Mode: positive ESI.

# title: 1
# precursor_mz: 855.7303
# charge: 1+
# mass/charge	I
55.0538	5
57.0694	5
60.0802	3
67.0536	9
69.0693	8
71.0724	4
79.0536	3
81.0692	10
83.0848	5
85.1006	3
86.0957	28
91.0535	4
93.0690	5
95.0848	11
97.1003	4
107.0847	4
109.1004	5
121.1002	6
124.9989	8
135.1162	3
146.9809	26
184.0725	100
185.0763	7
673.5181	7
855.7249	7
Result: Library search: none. No confident formula. Fragments with one fitting formula: 121.1002 C9H13+, 109.1004 C8H13+, 95.0848 C7H11+, 86.0957 C5H12N+, 83.0848 C6H11+, 81.0692 C6H9+, 69.0693 C5H9+, 67.0536 C5H7+, 55.0538 C4H7+. RT = 13.6 min

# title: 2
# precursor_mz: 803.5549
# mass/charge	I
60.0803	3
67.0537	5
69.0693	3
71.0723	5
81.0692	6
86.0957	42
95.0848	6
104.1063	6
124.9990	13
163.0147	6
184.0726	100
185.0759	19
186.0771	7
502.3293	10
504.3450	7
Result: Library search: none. No confident formula. Fragments with one fitting formula: 104.1063 C5H14NO+, 95.0848 C7H11+, 86.0957 C5H12N+, 81.0692 C6H9+, 67.0537 C5H7+. RT = 13.5 min

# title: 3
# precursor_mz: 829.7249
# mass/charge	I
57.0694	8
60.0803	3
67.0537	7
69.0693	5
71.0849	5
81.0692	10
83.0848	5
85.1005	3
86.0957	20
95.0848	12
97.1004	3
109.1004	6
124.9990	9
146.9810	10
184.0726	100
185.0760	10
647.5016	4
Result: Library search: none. No confident formula. Fragments with one fitting formula: 109.1004 C8H13+, 95.0848 C7H11+, 86.0957 C5H12N+, 81.0692 C6H9+, 71.0849 C5H11+, 67.0537 C5H7+, 57.0694 C4H9+. RT = 13.6 min

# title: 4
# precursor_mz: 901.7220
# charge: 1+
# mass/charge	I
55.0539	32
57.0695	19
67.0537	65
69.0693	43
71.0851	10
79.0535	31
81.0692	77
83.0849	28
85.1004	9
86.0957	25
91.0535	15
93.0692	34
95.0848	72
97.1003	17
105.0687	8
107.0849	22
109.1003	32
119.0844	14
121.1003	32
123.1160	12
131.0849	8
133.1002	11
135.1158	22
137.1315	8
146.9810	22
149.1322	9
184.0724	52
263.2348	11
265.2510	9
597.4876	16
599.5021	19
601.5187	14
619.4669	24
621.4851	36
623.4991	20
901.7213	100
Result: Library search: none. No confident formula. Fragments with one fitting formula: 137.1315 C10H17+, 135.1158 C10H15+, 133.1002 C10H13+, 131.0849 C10H11+, 123.1160 C9H15+, 121.1003 C9H13+, 119.0844 C9H11+, 109.1003 C8H13+, 107.0849 C8H11+, 105.0687 C8H9+, 97.1003 C7H13+, 95.0848 C7H11+, 93.0692 C7H9+, 91.0535 C7H7+, 86.0957 C5H12N+, 85.1004 C6H13+, 83.0849 C6H11+, 81.0692 C6H9+, 79.0535 C6H7+, 71.0851 C5H11+, 69.0693 C5H9+, 67.0537 C5H7+, 57.0695 C4H9+, 55.0539 C4H7+. RT = 13.5 min

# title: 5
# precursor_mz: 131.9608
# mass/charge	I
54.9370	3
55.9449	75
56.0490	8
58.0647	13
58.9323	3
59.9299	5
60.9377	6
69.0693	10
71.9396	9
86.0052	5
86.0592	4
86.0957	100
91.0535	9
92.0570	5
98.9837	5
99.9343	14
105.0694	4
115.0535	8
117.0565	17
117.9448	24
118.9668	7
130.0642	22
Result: Likely inorganic or metal-containing ion. This scan alone may not settle the call. Estimated probability 0.78. RT = 13.5 min

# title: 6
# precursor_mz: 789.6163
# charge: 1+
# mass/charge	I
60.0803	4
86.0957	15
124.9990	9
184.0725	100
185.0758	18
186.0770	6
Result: Tentatively the lipid PC 36:1 (C44H86NO8P, [M+H]+). The selected precursor is its M+1 isotope peak. Estimated probability 0.69. RT = 13.6 min

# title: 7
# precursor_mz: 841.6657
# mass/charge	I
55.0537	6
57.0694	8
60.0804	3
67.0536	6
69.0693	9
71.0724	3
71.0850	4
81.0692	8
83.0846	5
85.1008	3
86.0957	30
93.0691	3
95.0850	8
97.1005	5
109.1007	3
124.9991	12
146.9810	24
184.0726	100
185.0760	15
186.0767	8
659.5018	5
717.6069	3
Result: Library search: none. No confident formula. Fragments with one fitting formula: 97.1005 C7H13+, 95.0850 C7H11+, 86.0957 C5H12N+, 83.0846 C6H11+, 81.0692 C6H9+, 69.0693 C5H9+, 67.0536 C5H7+, 57.0694 C4H9+, 55.0537 C4H7+. RT = 13.6 min

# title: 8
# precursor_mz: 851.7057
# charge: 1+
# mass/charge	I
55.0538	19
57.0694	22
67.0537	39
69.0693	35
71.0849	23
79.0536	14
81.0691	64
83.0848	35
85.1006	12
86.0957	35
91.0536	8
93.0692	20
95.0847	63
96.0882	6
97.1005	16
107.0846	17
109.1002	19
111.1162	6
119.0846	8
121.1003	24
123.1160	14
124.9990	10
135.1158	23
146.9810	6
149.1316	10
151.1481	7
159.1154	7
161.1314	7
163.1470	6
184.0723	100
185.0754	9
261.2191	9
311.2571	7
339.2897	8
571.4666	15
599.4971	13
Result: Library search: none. No confident formula. Fragments with one fitting formula: 163.1470 C12H19+, 161.1314 C12H17+, 159.1154 C12H15+, 149.1316 C11H17+, 135.1158 C10H15+, 123.1160 C9H15+, 121.1003 C9H13+, 119.0846 C9H11+, 111.1162 C8H15+, 109.1002 C8H13+, 107.0846 C8H11+, 97.1005 C7H13+, 95.0847 C7H11+, 93.0692 C7H9+, 91.0536 C7H7+, 86.0957 C5H12N+, 85.1006 C6H13+, 83.0848 C6H11+, 81.0691 C6H9+, 79.0536 C6H7+, 71.0849 C5H11+, 69.0693 C5H9+, 67.0537 C5H7+, 57.0694 C4H9+, 55.0538 C4H7+. RT = 13.5 min

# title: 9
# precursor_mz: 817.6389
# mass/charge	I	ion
71.0724	3
86.0957	25	C5H12N+
87.0991	3
124.9991	8	C2H6O4P+
146.9809	12
184.0726	100	C5H15NO4P+
185.0758	23
186.0772	14
635.5018	5
Result: Tentative composition C45H90N2O8P+. This ion alone may not settle the call. Estimated probability 0.67. RT = 13.6 min

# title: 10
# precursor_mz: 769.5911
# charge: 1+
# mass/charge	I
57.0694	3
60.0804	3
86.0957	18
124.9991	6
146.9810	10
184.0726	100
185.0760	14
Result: Probably PC O-36:4, C44H82NO7P, as [M+H]+. The selected precursor is its M+1 isotope peak. Estimated probability 0.84. RT = 13.6 min

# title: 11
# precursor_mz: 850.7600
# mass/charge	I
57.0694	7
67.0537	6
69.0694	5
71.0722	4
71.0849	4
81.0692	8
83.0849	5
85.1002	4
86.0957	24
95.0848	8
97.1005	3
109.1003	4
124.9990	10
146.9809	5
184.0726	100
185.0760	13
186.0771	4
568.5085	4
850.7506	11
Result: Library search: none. No confident formula. Fragments with one fitting formula: 95.0848 C7H11+, 86.0957 C5H12N+, 81.0692 C6H9+, 67.0537 C5H7+, 57.0694 C4H9+. RT = 13.6 min

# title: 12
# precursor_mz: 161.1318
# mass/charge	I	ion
55.0538	17	C4H7+ (C8H10 lost)
67.0537	15	C5H7+ (C7H10 lost)
68.9421	13
68.9817	8
69.0692	12	C5H9+ (C7H8 lost)
79.0536	25	C6H7+ (C6H10 lost)
79.0588	6
81.0692	35	C6H9+ (C6H8 lost)
86.9920	10
91.0535	61	C7H7+ (C5H10 lost)
93.0692	21	C7H9+ (C5H8 lost)
95.0847	7	C7H11+ (C5H6 lost)
96.9368	31
103.0536	9	C8H7+ (C4H10 lost)
105.0025	10
105.0691	100	C8H9+ (C4H8 lost)
107.0847	8	C8H11+ (C4H6 lost)
113.0181	22
114.9474	18
115.0137	82
117.0689	10	C9H9+ (C3H8 lost)
119.0182	12
119.0292	9
119.0847	76	C9H11+ (C3H6 lost)
127.0337	20
129.0295	11
130.9238	29
131.0844	7	C10H11+ (C2H6 lost)
132.9579	21
133.0240	17
133.0340	9
133.0642	7
133.1004	42	C10H13+ (C2H4 lost)
137.0290	9
146.0717	8
161.1314	72	precursor
Result: Tentative composition C12H17+. Estimated probability 0.78. RT = 13.6 min

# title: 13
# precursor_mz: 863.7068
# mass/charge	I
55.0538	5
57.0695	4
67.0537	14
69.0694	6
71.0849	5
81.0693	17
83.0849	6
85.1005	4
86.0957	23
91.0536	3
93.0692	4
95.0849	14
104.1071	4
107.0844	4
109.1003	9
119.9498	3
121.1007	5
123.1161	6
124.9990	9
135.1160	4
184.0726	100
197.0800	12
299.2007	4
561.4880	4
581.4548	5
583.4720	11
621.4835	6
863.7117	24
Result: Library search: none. No confident formula. Fragments with one fitting formula: 123.1161 C9H15+, 121.1007 C9H13+, 109.1003 C8H13+, 95.0849 C7H11+, 86.0957 C5H12N+, 83.0849 C6H11+, 81.0693 C6H9+, 71.0849 C5H11+, 69.0694 C5H9+, 67.0537 C5H7+. RT = 13.5 min

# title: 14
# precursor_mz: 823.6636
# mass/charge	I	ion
57.0696	3
60.0804	4
67.0537	4	C5H7+
69.0694	3
71.0725	7
81.0693	6	C6H9+
86.0959	51	C5H12N+
95.0850	6	C7H11+
124.9993	9
146.9811	21	C2H5NaO4P+
162.9550	20
184.0727	100
185.0760	15
186.0773	3
640.5995	29	C43H78NO2+ (C3H15NNaO4P lost)
764.5914	11
823.6735	10
Result: Tentative composition C46H93N2NaO6P+. Estimated probability 0.58. RT = 13.5 min

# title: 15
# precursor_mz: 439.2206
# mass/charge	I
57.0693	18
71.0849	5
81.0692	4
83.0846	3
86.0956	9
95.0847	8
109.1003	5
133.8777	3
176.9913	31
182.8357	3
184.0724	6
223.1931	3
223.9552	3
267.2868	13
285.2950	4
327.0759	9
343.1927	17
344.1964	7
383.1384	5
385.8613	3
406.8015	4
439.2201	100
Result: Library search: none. No confident formula. Fragments with one fitting formula: 109.1003 C8H13+, 95.0847 C7H11+, 86.0956 C5H12N+, 83.0846 C6H11+, 81.0692 C6H9+, 71.0849 C5H11+, 57.0693 C4H9+. RT = 13.6 min

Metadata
Acquired on: Orbitrap Fusion Lumos
Run type: blank
Method: C18 HSS T3, positive mode
Project: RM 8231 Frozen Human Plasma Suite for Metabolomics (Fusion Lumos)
